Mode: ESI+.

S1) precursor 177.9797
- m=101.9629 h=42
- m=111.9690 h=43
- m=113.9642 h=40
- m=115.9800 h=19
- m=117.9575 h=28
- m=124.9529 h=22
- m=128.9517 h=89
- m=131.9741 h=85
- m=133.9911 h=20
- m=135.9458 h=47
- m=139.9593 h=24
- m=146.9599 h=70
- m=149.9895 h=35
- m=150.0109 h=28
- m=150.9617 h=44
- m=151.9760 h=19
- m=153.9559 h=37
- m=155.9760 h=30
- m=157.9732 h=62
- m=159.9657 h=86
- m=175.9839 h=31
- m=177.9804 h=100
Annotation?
Neutral losses: HF to 157.9732, CH2O2 to 131.9741, C2H4O2 to 117.9575, CH2O2 + H2O to 113.9642. Formula: undetermined. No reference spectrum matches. It comes off at 615 s.

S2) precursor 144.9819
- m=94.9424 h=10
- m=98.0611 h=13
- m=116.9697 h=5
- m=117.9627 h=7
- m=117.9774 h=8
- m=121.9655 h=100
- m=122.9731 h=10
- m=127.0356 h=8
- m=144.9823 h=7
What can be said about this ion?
Tentative composition C5H2N2NaS+. This scan alone may not settle the call. Some main peaks are unassigned, so the spectrum may be mixed. It comes off at 709 s.

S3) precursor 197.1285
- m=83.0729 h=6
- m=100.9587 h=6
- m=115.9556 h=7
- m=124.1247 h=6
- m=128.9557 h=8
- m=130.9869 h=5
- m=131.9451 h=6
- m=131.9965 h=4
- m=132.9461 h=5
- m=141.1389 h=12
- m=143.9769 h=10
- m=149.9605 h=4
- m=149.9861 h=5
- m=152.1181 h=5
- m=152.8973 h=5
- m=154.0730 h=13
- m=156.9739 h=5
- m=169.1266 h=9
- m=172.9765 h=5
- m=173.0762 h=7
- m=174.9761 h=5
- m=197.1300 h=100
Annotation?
Tentative composition C10H17N2O2+. It comes off at 761 s.

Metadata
Organism listed for the study: Escherichia coli
Acquired on: maXis 4G
Sample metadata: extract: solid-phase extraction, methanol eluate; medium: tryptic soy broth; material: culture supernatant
Title: AMG Bloom Attack
